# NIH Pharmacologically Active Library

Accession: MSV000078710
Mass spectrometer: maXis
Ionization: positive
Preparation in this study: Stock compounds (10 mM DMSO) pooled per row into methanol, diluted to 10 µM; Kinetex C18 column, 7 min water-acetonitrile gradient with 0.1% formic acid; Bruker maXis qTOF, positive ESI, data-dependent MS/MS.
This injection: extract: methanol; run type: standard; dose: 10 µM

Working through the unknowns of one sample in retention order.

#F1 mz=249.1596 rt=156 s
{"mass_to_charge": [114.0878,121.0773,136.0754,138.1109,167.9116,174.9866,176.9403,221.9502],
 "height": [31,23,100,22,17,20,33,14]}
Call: Ion formula C12H22N2NaO2+; adduct and structure open. This scan alone may not settle the call.
Assigned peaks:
- 136.0754 C8H10NO+
- 121.0773 C7H9N2+

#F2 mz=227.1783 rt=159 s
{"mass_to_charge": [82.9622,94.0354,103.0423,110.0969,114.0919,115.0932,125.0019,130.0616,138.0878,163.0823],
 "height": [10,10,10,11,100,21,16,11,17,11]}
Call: Ion formula C12H23N2O2+; adduct and structure open. This scan alone may not settle the call.
Assigned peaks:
- 114.0919 C6H12NO+
- 110.0969 C7H12N+

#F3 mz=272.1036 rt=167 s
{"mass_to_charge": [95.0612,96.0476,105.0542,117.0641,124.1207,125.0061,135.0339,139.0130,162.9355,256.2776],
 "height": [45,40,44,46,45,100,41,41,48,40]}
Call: Best ion formula, uncertain: C14H14N3O3+. This scan alone may not settle the call. Much of the strong signal is not assigned to this ion.

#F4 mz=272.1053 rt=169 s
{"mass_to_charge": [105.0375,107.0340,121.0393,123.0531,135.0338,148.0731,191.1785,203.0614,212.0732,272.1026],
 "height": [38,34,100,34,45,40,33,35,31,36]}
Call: Best ion formula, uncertain: C14H14N3O3+. This scan alone may not settle the call. Much of the strong signal is not assigned to this ion.

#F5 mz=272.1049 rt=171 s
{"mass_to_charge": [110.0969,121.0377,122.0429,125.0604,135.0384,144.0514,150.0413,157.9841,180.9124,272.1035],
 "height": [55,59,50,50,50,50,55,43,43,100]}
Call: [M+H]+ of C14H13N3O3; best candidate, uncertain: Ftivazide, COc1cc(C=NNC(=O)c2ccncc2)ccc1O.

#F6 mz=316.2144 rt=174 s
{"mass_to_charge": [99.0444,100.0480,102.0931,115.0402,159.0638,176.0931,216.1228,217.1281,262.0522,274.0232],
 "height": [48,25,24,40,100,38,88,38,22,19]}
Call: Best ion formula, uncertain: C16H30NO5+. This scan alone may not settle the call.
Assigned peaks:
- 216.1228 C10H18NO4+
- 176.0931 C7H14NO4+
- 159.0638 C7H11O4+
- 115.0402 C5H7O3+
- 99.0444 C5H7O2+
Possible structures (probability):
- COC(=O)CCC(=O)OCCN1C(C)(C)CC(O)CC1(C)C as [M+H]+ (10%)
- CCC=CC[N+](C)(CCOC)CCOC(=O)CCC(=O)OC as [M]+ (5%)
- COC(=O)CCC(=O)OCCN1C(C)(C)CCC(O)C1(C)C as [M+H]+ (3%)
- none of these (82%)

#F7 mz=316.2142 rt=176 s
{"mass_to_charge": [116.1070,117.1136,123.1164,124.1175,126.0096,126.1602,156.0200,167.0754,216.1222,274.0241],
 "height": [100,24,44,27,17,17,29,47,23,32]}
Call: Best ion formula, uncertain: C16H30NO5+. This scan alone may not settle the call. Much of the strong signal is not assigned to this ion.

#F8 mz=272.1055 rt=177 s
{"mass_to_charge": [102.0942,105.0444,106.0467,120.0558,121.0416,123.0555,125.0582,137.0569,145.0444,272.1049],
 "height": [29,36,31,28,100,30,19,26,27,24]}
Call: Best ion formula, uncertain: C14H14N3O3+. Much of the strong signal is not assigned to this ion.

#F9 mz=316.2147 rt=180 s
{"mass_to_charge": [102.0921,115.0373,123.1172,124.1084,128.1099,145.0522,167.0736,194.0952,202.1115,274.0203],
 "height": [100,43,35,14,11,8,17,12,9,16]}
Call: Best ion formula, uncertain: C16H30NO5+. This scan alone may not settle the call.
Assigned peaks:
- 123.1172 C9H15+
- 115.0373 C5H7O3+
- 102.0921 C5H12NO+
Possible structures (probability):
- COC(=O)CCC(=O)OCCN1C(C)(C)CC(O)CC1(C)C as [M+H]+ (9%)
- CCC=CC[N+](C)(CCOC)CCOC(=O)CCC(=O)OC as [M]+ (4%)
- none of these (87%)

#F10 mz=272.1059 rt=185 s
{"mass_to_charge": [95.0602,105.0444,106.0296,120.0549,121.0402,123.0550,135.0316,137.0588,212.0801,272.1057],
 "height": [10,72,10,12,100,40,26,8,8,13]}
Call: [M+H]+ of C14H13N3O3; best candidate, uncertain: Ftivazide, COc1cc(C=NNC(=O)c2ccncc2)ccc1O. Likely class: Phenols.
Assigned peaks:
- 212.0801 C12H10N3O+
- 137.0588 C8H9O2+
- 123.0550 C6H7N2O+
- 121.0402 C6H5N2O+
- 120.0549 C6H6N3+
- 106.0296 C6H4NO+
- 105.0444 C6H5N2+
- 95.0602 C5H7N2+
Possible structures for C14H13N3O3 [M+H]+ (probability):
- Ftivazide, COc1cc(C=NNC(=O)c2ccncc2)ccc1O (51%)
- COc1cccc(C=NNC(=O)c2ccncc2)c1O (18%)
- none of these (31%)

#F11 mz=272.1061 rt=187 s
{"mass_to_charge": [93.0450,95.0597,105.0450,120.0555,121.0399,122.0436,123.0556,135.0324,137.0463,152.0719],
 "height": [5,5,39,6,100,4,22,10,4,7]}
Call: [M+H]+ of C14H13N3O3; best candidate, uncertain: Ftivazide, COc1cc(C=NNC(=O)c2ccncc2)ccc1O. Likely class: Phenols.
Assigned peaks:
- 152.0719 C8H10NO2+
- 123.0556 C6H7N2O+
- 121.0399 C6H5N2O+
- 120.0555 C6H6N3+
- 105.0450 C6H5N2+
- 95.0597 C5H7N2+
- 93.0450 C5H5N2+
Possible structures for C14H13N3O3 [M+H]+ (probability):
- Ftivazide, COc1cc(C=NNC(=O)c2ccncc2)ccc1O (52%)
- COc1cccc(C=NNC(=O)c2ccncc2)c1O (18%)
- none of these (30%)

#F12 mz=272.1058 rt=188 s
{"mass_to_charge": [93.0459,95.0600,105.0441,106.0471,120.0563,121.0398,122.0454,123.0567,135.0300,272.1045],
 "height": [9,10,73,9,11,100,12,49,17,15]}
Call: [M+H]+ of C14H13N3O3; best candidate, uncertain: Ftivazide, COc1cc(C=NNC(=O)c2ccncc2)ccc1O. Likely class: Phenols.
Assigned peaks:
- 272.1045 C14H14N3O3+ (precursor)
- 123.0567 C6H7N2O+
- 121.0398 C6H5N2O+
- 120.0563 C6H6N3+
- 105.0441 C6H5N2+
- 95.0600 C5H7N2+
- 93.0459 C5H5N2+
Possible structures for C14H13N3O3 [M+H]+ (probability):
- Ftivazide, COc1cc(C=NNC(=O)c2ccncc2)ccc1O (50%)
- COc1cccc(C=NNC(=O)c2ccncc2)c1O (18%)
- none of these (32%)

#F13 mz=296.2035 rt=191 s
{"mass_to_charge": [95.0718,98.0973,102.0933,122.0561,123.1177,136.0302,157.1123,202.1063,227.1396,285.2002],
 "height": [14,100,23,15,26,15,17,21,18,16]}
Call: Best ion formula, uncertain: C20H26NO+. Much of the strong signal is not assigned to this ion.

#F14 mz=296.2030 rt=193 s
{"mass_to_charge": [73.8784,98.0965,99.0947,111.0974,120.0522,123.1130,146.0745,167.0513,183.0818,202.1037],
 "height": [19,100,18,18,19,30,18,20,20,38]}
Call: Best ion formula, uncertain: C20H26NO+. Much of the strong signal is not assigned to this ion.

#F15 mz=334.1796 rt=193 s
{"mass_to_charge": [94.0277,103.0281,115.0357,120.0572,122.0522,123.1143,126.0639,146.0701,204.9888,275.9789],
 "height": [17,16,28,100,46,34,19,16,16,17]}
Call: Likely formula C20H25NO2 ([M+Na]+, ion C20H25NNaO2+). This ion alone may not settle the call.

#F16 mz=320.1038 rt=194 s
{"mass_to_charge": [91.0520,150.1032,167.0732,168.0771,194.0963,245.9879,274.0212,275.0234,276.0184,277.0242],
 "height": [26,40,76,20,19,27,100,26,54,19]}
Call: Best ion formula, uncertain: C13H15ClN7O+. Much of the strong signal is not assigned to this ion.

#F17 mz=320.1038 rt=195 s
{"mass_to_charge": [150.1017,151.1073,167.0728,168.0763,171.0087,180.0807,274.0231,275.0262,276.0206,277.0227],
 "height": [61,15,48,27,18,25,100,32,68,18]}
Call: Best ion formula, uncertain: C13H15ClN7O+. This scan alone may not settle the call. Much of the strong signal is not assigned to this ion.

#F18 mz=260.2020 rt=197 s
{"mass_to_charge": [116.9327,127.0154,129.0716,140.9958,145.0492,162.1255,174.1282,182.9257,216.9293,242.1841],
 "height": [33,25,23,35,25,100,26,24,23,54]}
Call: [M+H]+ of C17H25NO; best candidate, uncertain: Vesamicol, OC1CCCCC1N1CCC(c2ccccc2)CC1. Much of the strong signal is not assigned to this ion.

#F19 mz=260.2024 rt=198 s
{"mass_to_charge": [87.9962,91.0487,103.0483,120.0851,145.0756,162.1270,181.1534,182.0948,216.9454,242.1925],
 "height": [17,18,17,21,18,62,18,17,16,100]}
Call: [M+H]+ of C17H25NO; best candidate, uncertain: Vesamicol, OC1CCCCC1N1CCC(c2ccccc2)CC1. Much of the strong signal is not assigned to this ion.

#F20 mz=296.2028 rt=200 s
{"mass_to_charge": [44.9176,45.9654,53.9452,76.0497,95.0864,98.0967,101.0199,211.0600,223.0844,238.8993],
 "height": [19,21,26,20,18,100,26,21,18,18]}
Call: Best ion formula, uncertain: C20H26NO+. Much of the strong signal is not assigned to this ion.

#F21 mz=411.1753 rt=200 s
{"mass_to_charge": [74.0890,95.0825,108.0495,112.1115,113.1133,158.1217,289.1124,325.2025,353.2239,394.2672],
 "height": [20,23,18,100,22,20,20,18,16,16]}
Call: Best ion formula, uncertain: C17H32ClN2O5S+.

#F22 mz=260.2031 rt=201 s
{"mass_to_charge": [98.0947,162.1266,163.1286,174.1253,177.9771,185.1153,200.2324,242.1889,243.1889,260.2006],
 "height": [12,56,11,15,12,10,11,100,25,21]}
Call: [M+H]+ of C17H25NO; best candidate, uncertain: Vesamicol, OC1CCCCC1N1CCC(c2ccccc2)CC1. Likely class: Piperidines.
Assigned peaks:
- 260.2006 C17H26NO+ (precursor)
- 242.1889 C17H24N+
- 174.1253 C12H16N+
- 162.1266 C11H16N+
- 98.0947 C6H12N+
Possible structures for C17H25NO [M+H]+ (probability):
- Vesamicol, OC1CCCCC1N1CCC(c2ccccc2)CC1 (58%)
- none of these (42%)

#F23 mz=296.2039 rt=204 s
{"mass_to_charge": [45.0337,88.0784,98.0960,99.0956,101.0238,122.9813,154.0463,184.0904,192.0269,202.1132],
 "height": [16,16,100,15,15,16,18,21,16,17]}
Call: Best ion formula, uncertain: C20H26NO+. Much of the strong signal is not assigned to this ion.

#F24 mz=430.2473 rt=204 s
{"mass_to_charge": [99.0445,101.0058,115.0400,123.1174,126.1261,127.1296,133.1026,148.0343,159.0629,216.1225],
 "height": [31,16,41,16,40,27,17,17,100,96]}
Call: [M+H]+ of C21H35NO8, probably COC(=O)CCC(=O)OCCN1C(C)(C)CC(OC(=O)CCC(=O)OC)CC1(C)C. This scan alone may not settle the call.
Assigned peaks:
- 216.1225 C10H18NO4+
- 159.0629 C7H11O4+ (piece *CCOC(=O)CCC(=O)OC)
- 133.1026 C10H13+
- 126.1261 C8H16N+
- 123.1174 C9H15+
- 115.0400 C5H7O3+ (piece *C(=O)CCC(=O)OC)
- 99.0445 C5H7O2+
Possible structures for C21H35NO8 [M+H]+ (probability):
- COC(=O)CCC(=O)OCCN1C(C)(C)CC(OC(=O)CCC(=O)OC)CC1(C)C (73%)
- none of these (27%)

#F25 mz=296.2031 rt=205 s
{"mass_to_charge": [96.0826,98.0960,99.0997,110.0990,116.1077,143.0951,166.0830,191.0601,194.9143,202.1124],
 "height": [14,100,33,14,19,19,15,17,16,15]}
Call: Best ion formula, uncertain: C20H26NO+. Much of the strong signal is not assigned to this ion.

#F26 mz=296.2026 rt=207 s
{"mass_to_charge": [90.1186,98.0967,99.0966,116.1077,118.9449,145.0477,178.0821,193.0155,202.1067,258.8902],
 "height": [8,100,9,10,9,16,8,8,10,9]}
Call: Best ion formula, uncertain: C20H26NO+.
Assigned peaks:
- 116.1077 C6H14NO+
- 98.0967 C6H12N+

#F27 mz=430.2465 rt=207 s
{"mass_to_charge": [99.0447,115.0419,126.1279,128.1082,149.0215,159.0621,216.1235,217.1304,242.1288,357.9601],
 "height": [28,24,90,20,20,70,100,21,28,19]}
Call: [M+H]+ of C21H35NO8, probably COC(=O)CCC(=O)OCCN1C(C)(C)CC(OC(=O)CCC(=O)OC)CC1(C)C. This scan alone may not settle the call.
Assigned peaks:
- 216.1235 C10H18NO4+
- 149.0215 C8H5O3+
- 128.1082 C7H14NO+
- 126.1279 C8H16N+
- 99.0447 C5H7O2+
Possible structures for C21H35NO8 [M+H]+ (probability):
- COC(=O)CCC(=O)OCCN1C(C)(C)CC(OC(=O)CCC(=O)OC)CC1(C)C (73%)
- none of these (27%)

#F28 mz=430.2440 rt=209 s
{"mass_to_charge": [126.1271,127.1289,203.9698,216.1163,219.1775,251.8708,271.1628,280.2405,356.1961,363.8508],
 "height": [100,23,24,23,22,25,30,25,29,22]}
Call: Ion formula C21H36NO8+; adduct and structure open. This scan alone may not settle the call. Much of the strong signal is not assigned to this ion.

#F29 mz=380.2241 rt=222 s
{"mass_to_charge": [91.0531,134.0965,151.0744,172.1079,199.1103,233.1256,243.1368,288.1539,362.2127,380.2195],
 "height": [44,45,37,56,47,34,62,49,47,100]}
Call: [M+H]+ of C24H29NO3; best candidate, uncertain: donepezil, COc1cc2c(cc1OC)C(=O)C(CC1CCN(Cc3ccccc3)CC1)C2.

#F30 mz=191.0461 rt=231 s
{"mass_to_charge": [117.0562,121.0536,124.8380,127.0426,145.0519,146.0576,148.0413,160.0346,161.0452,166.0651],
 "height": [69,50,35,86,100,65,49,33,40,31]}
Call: Ion formula C9H7N2O3+; adduct and structure open.

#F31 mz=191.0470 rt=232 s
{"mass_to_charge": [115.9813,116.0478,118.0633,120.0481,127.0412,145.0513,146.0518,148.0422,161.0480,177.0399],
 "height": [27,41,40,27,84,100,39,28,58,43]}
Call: Best ion formula, uncertain: C9H7N2O3+. Much of the strong signal is not assigned to this ion.

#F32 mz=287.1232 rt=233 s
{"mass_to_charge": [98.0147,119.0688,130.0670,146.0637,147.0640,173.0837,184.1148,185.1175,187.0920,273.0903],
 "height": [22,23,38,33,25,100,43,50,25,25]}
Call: [M+H]+ of C16H18N2OS, probably 1-[5-(thiophen-2-ylmethoxy)-1H-indol-3-yl]propan-2-amine, CC(N)Cc1c[nH]c2ccc(OCc3cccs3)cc12.
Assigned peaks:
- 146.0637 C6H12NOS+
- 130.0670 C6H12NS+
Possible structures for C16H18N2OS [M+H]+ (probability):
- 1-[5-(thiophen-2-ylmethoxy)-1H-indol-3-yl]propan-2-amine, CC(N)Cc1c[nH]c2ccc(OCc3cccs3)cc12 (83%)
- none of these (17%)

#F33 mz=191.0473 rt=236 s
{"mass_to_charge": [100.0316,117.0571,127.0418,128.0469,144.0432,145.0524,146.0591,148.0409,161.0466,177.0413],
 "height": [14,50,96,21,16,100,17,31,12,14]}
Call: Best ion formula, uncertain: C9H7N2O3+.

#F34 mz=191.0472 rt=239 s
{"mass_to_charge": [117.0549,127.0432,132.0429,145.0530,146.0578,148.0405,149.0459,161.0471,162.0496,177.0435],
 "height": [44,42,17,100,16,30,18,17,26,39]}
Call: Best ion formula, uncertain: C9H7N2O3+.
